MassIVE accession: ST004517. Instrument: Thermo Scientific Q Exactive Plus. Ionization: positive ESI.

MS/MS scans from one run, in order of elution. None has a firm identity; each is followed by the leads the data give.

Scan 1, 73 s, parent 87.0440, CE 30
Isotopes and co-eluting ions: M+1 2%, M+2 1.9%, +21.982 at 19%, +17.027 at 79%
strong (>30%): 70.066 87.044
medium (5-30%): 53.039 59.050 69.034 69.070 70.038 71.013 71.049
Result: Losses from the precursor: H2O to 69.034, CO to 59.050. Fragments with one fitting formula: 71.049 C4H7O+, 71.013 C3H3O2+, 69.034 C4H5O+, 59.050 C3H7O+, 53.039 C4H5+.

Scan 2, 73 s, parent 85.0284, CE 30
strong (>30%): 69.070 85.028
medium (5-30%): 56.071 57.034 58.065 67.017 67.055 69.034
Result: Ion formula probably C4H5O2+. A better scan would help confirm this. The spectrum may be mixed.

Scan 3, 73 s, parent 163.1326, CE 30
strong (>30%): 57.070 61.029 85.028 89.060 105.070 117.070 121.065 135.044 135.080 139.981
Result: Ion C8H19O3+, likely [M+H]+ of C8H18O3; structure open. The spectrum may be mixed.

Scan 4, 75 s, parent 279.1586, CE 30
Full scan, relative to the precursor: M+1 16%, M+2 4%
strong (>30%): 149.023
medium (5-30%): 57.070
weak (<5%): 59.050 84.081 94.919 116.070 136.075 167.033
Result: Ion C16H23O4+, likely [M+H]+ of C16H22O4; structure open. Likely class: Benzene and substituted derivatives.
Candidates for C16H22O4 [M+H]+, with the chance of each: Dibutyl phthalate, CCCCOC(=O)c1ccccc1C(=O)OCCCC, p=0.30; Diisobutyl phthalate, CC(C)COC(=O)c1ccccc1C(=O)OCC(C)C, p=0.11; not listed, p=0.59
Peak formulas, by exact mass: m/z 149.023 C8H5O3+; m/z 57.070 C4H9+

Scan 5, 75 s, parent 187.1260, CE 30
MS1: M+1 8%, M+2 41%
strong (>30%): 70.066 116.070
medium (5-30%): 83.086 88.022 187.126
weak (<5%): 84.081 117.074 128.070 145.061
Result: Ion formula probably C9H19N2S+. Some main peaks are unassigned, so the spectrum may be mixed.

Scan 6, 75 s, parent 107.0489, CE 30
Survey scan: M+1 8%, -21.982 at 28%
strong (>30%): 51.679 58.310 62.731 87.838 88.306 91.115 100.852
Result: Composition C7H7O+; not identified further. May be an in-source fragment. Some main peaks are unassigned, so the spectrum may be mixed.

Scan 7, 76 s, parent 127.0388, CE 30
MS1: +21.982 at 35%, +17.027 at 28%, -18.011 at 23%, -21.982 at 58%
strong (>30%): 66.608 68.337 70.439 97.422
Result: Ion formula probably C6H7O3+. Another ion of the same compound would help confirm this. Some main peaks are unassigned, so the spectrum may be mixed.

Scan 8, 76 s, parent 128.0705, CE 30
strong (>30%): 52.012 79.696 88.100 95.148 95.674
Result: Composition C6H10NO2+; not identified further. May be an in-source fragment. Some main peaks are unassigned, so the spectrum may be mixed. The spectrum may be mixed.

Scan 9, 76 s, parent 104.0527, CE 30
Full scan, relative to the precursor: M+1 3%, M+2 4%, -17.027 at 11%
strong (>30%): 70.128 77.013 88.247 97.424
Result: Composition C4H10NS+; not identified further. May be an in-source fragment. Some main peaks are unassigned, so the spectrum may be mixed.

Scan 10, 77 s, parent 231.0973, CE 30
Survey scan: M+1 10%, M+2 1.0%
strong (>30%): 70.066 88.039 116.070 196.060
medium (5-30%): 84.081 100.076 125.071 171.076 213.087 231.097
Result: [M+H]+ of C9H14N2O5; a weak lead is Aspartyl-proline, NC(CC(=O)O)C(=O)N1CCCC1C(=O)O or something close to it.
Candidates for C9H14N2O5 [M+H]+, with the chance of each: Aspartyl-proline, NC(CC(=O)O)C(=O)N1CCCC1C(=O)O, p=0.67; not listed, p=0.33
Peak formulas, by exact mass: m/z 231.097 precursor; m/z 213.087 C9H13N2O4+; m/z 196.060 C9H10NO4+; m/z 171.076 C7H11N2O3+; m/z 125.071 C6H9N2O+; m/z 116.070 C5H10NO2+; m/z 100.076 C5H10NO+; m/z 88.039 C3H6NO2+; m/z 84.081 C5H10N+; m/z 70.066 C4H8N+

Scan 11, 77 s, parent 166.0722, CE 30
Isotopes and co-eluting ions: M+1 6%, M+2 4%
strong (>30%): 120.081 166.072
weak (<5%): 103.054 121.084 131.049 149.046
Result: Ion formula probably C6H8N5O+. Some main peaks are unassigned, so the spectrum may be mixed.

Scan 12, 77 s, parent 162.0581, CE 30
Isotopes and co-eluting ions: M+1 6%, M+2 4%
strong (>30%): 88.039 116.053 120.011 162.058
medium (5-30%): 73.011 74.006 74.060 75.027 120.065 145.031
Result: [M+H]+ of C6H11NO2S; best candidate, uncertain: S-allyl-L-cysteine, C=CCSCC(N)C(=O)O. Likely class: Carboxylic acids and derivatives.
Candidates for C6H11NO2S [M+H]+, with the chance of each: S-allyl-L-cysteine, C=CCSCC(N)C(=O)O, p=0.57; 6-methylthiomorpholine-3-carboxylic acid, CC1CNC(C(=O)O)CS1, p=0.05; 5-methylthiomorpholine-3-carboxylic acid, CC1CSCC(C(=O)O)N1, p=0.03; not listed, p=0.35
Peak formulas, by exact mass: m/z 162.058 precursor; m/z 145.031 C6H9O2S+; m/z 120.011 C3H6NO2S+; m/z 116.053 C5H10NS+; m/z 88.039 C3H6NO2+; m/z 75.027 C3H7S+; m/z 74.060 C3H8NO+; m/z 74.006 C2H4NS+; m/z 73.011 C3H5S+

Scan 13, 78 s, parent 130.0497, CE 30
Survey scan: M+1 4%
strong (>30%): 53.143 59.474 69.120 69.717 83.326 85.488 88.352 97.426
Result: Ion formula probably C5H8NO3+. May be an in-source fragment. Some main peaks are unassigned, so the spectrum may be mixed.

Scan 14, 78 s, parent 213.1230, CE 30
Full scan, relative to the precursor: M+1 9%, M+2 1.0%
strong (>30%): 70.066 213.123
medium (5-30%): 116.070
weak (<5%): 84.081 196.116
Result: Likely Pro-Pro, O=C(O)C1CCCN1C(=O)C1CCCN1 or a close isomer (C10H16N2O3, [M+H]+). Likely class: Carboxylic acids and derivatives.
Candidates for C10H16N2O3 [M+H]+, with the chance of each: Pro-Pro, O=C(O)C1CCCN1C(=O)C1CCCN1, p=0.74; not listed, p=0.26
Peak formulas, by exact mass: m/z 213.123 precursor; m/z 116.070 C5H10NO2+; m/z 70.066 C4H8N+

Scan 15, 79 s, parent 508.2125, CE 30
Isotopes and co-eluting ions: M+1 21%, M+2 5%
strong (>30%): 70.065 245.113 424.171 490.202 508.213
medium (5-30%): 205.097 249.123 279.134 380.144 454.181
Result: Ion C20H34N3O12+, likely [M+H]+ of C20H33N3O12; structure open.
Candidates for C20H33N3O12 [M+H]+, with the chance of each: CC(O)C(NCC(=O)C(O)C(O)C(O)CO)C(=O)N1CCCC1C(=O)NC(CCC(=O)O)C(=O)O (in silico), p=0.13; not listed, p=0.87
Peak formulas, by exact mass: m/z 508.213 precursor; m/z 490.202 C20H32N3O11+; m/z 454.181 C20H28N3O9+; m/z 424.171 C19H26N3O8+; m/z 380.144 C17H22N3O7+; m/z 279.134 C14H19N2O4+; m/z 249.123 C13H17N2O3+; m/z 245.113 C10H17N2O5+; m/z 205.097 C11H13N2O2+; m/z 70.065 C4H8N+

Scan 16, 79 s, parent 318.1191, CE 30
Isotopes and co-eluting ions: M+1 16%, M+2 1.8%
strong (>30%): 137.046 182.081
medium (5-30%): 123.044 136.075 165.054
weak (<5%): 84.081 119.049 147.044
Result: Formula candidates: C14H16N5O4+ (score 0.83, explains 94%); C14H24NO3S2+ (score 0.17, explains 92%). The first would be C14H15N5O4 as [M+H]+. Assuming C14H16N5O4+: fragments: 182.081 C9H12NO3+, 165.054 C9H9O3+, 147.044 C9H7O2+, 137.046 C5H5N4O+, 136.075 C8H10NO+, 123.044 C7H7O2+.

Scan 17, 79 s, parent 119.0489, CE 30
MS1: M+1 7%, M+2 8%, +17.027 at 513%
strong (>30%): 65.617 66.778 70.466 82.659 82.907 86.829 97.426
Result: Composition C8H7O+; not identified further. May be an in-source fragment. Some main peaks are unassigned, so the spectrum may be mixed.

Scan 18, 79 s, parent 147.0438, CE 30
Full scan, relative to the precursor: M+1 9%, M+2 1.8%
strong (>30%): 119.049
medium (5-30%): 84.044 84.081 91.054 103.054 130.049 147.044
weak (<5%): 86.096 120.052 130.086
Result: Losses from the precursor: CO to 119.049. Fragments with one fitting formula: 103.054 C8H7+, 91.054 C7H7+, 84.081 C5H10N+, 84.044 C4H6NO+. Commonly read as 91.054 (benzyl or tropylium), 84.081 (lysine or pipecolate immonium), 84.044 (glutamate or glutamine fragment), though other structures fit.

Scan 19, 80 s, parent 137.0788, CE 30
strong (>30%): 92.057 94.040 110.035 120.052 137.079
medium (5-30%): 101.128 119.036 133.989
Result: Composition C8H10NO+; not identified further. The selected precursor is its M+1 isotope peak. The spectrum may be mixed.

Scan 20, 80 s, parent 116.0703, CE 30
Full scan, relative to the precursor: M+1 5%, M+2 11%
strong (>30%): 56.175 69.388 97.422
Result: Composition C5H10NO2+; not identified further. May be an in-source fragment. Some main peaks are unassigned, so the spectrum may be mixed.

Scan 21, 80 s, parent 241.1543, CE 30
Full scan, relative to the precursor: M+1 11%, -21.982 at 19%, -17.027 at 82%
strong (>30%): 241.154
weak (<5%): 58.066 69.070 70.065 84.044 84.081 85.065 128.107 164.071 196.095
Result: Ion formula probably C12H21N2O3+.
Candidates, with the chance of each: N,N-dimethyl-prolyl-proline, C[N+]1(C)CCCC1C(=O)N1CCCC1C(=O)O as [M]+, p=0.21; CN1CCCC(C(=O)N2CCCC2C(=O)O)C1 as [M+H]+, p=0.06; not listed, p=0.73
Peak formulas, by exact mass: m/z 241.154 precursor; m/z 164.071 C9H10NO2+; m/z 128.107 C7H14NO+; m/z 85.065 C5H9O+; m/z 84.081 C5H10N+; m/z 84.044 C4H6NO+; m/z 70.065 C4H8N+; m/z 69.070 C5H9+; m/z 58.066 C3H8N+

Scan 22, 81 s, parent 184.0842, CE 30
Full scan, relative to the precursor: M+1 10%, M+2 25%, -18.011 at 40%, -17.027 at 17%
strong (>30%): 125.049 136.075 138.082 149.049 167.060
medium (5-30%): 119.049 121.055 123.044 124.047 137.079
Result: Ion formula probably C6H15KN3O+. Another ion of the same compound would help confirm this.

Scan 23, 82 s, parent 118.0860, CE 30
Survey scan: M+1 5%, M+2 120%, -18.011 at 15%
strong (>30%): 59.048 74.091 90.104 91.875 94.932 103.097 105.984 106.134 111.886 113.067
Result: Ion formula probably C5H12NO2+. Some main peaks are unassigned, so the spectrum may be mixed.

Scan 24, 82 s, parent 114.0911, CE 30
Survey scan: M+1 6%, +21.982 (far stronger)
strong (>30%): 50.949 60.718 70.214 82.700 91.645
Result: Composition C6H12NO+; not identified further. A better scan would help confirm this. Some main peaks are unassigned, so the spectrum may be mixed.

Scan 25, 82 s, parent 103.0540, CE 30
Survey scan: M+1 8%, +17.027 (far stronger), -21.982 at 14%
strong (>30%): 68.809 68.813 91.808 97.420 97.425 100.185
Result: Ion formula probably C8H7+. Another ion of the same compound would help confirm this. Some main peaks are unassigned, so the spectrum may be mixed.

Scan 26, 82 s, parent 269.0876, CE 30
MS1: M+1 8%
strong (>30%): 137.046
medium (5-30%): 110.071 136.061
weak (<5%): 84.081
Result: Likely Inosine, O=c1nc[nH]c2c1ncn2C1OC(CO)C(O)C1O (C10H12N4O5, [M+H]+).
Candidates for C10H12N4O5 [M+H]+, with the chance of each: Inosine, O=c1nc[nH]c2c1ncn2C1OC(CO)C(O)C1O, p=0.89; not listed, p=0.11
Peak formulas, by exact mass: m/z 137.046 C5H5N4O+ (piece *n1cnc2c(=O)nc[nH]c21); m/z 110.071 C5H8N3+

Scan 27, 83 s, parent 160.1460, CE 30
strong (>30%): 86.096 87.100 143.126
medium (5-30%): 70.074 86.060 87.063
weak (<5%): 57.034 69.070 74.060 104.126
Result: Fragments with one fitting formula: 86.096 C5H12N+, 86.060 C4H8NO+. Commonly read as 86.096 (leucine or isoleucine immonium), though other structures fit. The spectrum may be mixed.

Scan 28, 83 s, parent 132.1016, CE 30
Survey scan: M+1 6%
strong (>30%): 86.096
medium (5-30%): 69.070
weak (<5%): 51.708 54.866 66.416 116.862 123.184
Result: Composition C6H14NO2+; not identified further.
Candidates for C6H13NO2 [M+H]+, with the chance of each: Isoleucine, CCC(C)C(N)C(=O)O, p=0.14; Leucine, CC(C)CC(N)C(=O)O, p=0.08; not listed, p=0.78
Peak formulas, by exact mass: m/z 86.096 C5H12N+; m/z 69.070 C5H9+

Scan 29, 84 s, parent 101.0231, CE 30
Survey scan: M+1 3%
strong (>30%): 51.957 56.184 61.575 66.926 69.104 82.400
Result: Ion formula probably C4H5O3+. May be an in-source fragment. Some main peaks are unassigned, so the spectrum may be mixed.

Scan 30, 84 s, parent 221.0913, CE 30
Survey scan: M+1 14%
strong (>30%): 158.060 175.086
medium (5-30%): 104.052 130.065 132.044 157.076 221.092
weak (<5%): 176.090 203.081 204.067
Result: [M+H]+ of C11H12N2O3; best candidate, uncertain: Oxindolylalanine, NC(CC1C(=O)Nc2ccccc21)C(=O)O.
Candidates for C11H12N2O3 [M+H]+, with the chance of each: Oxindolylalanine, NC(CC1C(=O)Nc2ccccc21)C(=O)O, p=0.63; O=C(O)C1CC2c3ccccc3NOC2N1, p=0.04; 2-(3-amino-2-oxo-3,4-dihydro-1H-quinolin-4-yl)acetic acid, NC1C(=O)Nc2ccccc2C1CC(=O)O, p=0.04; O=C(O)C1CC2(O)c3ccccc3NC2N1, p=0.03; not listed, p=0.26
Peak formulas, by exact mass: m/z 221.092 precursor; m/z 175.086 C10H11N2O+; m/z 158.060 C10H8NO+; m/z 157.076 C10H9N2+; m/z 132.044 C8H6NO+; m/z 130.065 C9H8N+

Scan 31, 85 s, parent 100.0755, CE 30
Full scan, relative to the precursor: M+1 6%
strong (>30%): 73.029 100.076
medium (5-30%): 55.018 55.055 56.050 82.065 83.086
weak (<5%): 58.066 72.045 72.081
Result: Composition C5H10NO+; not identified further.
Candidates for C5H11NO2 [M+H-H2O]+, with the chance of each: 5-aminopentanoate, NCCCCC(=O)O, p=0.12; not listed, p=0.88
Peak formulas, by exact mass: m/z 100.076 precursor; m/z 82.065 C5H8N+; m/z 72.081 C4H10N+; m/z 72.045 C3H6NO+; m/z 58.066 C3H8N+; m/z 56.050 C3H6N+; m/z 55.055 C4H7+; m/z 55.018 C3H3O+

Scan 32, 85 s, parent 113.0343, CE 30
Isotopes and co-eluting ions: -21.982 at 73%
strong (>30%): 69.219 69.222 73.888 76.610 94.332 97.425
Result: Composition C4H5N2O2+; not identified further. A better scan would help confirm this. Some main peaks are unassigned, so the spectrum may be mixed.

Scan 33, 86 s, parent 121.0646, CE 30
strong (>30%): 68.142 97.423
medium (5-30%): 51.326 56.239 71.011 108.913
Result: Ion formula probably C8H9O+. May be an in-source fragment. Some main peaks are unassigned, so the spectrum may be mixed. The spectrum may be mixed.

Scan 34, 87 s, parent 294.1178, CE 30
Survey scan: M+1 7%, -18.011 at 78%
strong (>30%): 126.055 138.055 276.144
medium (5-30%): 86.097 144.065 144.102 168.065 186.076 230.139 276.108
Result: [M+H]+ of C11H19NO8; best candidate, uncertain: N-Acetylmuramic Acid, CC(=O)NC1C(O)OC(CO)C(O)C1OC(C)C(=O)O.
Candidates for C11H19NO8 [M+H]+, with the chance of each: N-Acetylmuramic Acid, CC(=O)NC1C(O)OC(CO)C(O)C1OC(C)C(=O)O, p=0.68; not listed, p=0.32
Peak formulas, by exact mass: m/z 276.108 C11H18NO7+; m/z 186.076 C8H12NO4+; m/z 168.065 C8H10NO3+; m/z 144.102 C7H14NO2+; m/z 144.065 C6H10NO3+; m/z 138.055 C7H8NO2+; m/z 126.055 C6H8NO2+; m/z 86.097 C5H12N+
